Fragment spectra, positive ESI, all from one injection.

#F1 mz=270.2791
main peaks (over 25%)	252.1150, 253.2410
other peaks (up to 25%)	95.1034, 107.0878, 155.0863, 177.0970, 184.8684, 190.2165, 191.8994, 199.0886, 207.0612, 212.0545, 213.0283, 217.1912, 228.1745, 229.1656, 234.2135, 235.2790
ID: Tentative composition C17H36NO+. Elutes at 149 s.

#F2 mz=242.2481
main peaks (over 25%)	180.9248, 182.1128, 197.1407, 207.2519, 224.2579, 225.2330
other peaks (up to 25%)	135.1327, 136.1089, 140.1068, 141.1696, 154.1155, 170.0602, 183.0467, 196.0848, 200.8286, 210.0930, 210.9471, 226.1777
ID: Unassigned. Elutes at 227 s.

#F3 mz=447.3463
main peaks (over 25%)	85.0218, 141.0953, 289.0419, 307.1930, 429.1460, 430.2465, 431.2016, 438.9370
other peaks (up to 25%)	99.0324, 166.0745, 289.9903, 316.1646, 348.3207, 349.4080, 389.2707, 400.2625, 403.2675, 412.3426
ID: Tentative composition C28H47O4+. Much of the strong signal is not assigned to this ion. Elutes at 230 s.

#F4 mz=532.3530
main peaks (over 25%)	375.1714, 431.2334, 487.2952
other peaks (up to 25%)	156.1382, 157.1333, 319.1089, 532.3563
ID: Neutral losses: C2H7N to 487.2952. Fragments with one fitting formula: 157.1333 C8H17N2O+, 156.1382 C9H18NO+. Elutes at 443 s.

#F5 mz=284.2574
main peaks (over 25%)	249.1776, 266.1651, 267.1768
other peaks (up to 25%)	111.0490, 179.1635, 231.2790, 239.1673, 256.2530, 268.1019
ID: Tentative composition C17H34NO2+. Much of the strong signal is not assigned to this ion. Elutes at 810 s.

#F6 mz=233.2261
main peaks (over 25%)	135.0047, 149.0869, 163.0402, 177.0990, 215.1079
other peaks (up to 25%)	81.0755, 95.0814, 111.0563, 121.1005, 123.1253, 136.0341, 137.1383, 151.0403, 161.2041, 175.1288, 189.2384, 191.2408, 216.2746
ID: Ion formula C17H29+; adduct and structure open. This scan alone may not settle the call. Much of the strong signal is not assigned to this ion. Elutes at 846 s.

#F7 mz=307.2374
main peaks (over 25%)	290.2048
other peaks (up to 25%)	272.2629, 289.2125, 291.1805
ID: Likely formula C18H30N2O2 ([M+H]+, ion C18H31N2O2+). Much of the strong signal is not assigned to this ion. Elutes at 903 s.

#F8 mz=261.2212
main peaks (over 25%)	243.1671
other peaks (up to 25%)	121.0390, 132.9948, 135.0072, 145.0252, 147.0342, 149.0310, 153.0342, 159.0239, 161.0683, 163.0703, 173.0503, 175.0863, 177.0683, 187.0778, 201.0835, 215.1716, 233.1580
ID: Tentative composition C18H29O+. This scan alone may not settle the call. Much of the strong signal is not assigned to this ion. Elutes at 1078 s.

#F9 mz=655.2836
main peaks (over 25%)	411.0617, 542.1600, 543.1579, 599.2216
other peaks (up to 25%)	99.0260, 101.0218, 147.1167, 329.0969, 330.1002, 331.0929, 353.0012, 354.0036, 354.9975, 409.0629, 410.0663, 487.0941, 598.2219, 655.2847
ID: Neutral losses: C4H8 to 599.2216. Fragments with one fitting formula: 147.1167 C11H15+. Elutes at 1712 s.

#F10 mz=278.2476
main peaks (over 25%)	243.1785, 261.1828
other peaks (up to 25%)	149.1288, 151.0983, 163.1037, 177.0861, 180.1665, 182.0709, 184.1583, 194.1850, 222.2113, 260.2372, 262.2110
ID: Ion formula C18H32NO+; adduct and structure open. This scan alone may not settle the call. Much of the strong signal is not assigned to this ion. Elutes at 1739 s.

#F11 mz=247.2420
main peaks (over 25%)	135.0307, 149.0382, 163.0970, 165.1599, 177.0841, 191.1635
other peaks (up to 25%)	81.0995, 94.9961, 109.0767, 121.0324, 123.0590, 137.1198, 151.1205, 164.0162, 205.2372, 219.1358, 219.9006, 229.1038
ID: Tentative composition C18H31+. This scan alone may not settle the call. Much of the strong signal is not assigned to this ion. Elutes at 1780 s.

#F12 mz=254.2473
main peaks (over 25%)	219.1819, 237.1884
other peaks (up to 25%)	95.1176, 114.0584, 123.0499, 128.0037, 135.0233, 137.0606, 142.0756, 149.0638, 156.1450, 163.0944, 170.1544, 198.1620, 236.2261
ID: Ion formula C16H32NO+; adduct and structure open. This scan alone may not settle the call. Much of the strong signal is not assigned to this ion. Elutes at 2183 s.

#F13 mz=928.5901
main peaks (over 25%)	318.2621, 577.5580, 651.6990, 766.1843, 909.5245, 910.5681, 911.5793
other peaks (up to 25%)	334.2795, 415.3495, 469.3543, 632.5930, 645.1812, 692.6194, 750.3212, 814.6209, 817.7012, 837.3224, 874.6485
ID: Tentative composition C49H87NO13P+. This scan alone may not settle the call. Elutes at 2916 s.

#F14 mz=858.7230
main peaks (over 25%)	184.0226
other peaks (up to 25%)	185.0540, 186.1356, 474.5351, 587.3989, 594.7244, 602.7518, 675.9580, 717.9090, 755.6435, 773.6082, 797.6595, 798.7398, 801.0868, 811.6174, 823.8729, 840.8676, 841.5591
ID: Tentative composition C50H99NO7P+. What was isolated is the M+2 isotope of that ion. Elutes at 4622 s.

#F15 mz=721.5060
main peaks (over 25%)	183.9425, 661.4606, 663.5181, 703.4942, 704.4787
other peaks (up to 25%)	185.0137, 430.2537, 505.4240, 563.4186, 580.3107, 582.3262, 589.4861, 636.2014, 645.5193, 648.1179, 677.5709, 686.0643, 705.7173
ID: Neutral losses: NH3 to 704.4787, H2O to 703.4942. Elutes at 4969 s.

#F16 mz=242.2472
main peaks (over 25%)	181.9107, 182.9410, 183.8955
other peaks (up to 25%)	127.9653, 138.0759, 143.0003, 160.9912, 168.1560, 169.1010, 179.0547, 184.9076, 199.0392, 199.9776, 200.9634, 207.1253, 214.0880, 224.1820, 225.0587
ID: Tentative composition C15H32NO+. Much of the strong signal is not assigned to this ion. Elutes at 5215 s.

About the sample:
Source: Homo sapiens
MS platform: LTQ Orbitrap Velos
Material: Calu-3 2B4 cells
Time: 3 hours
Treatment: MERS-CoV delta4b mutant infection
Method: lipidomics, positive mode
Study: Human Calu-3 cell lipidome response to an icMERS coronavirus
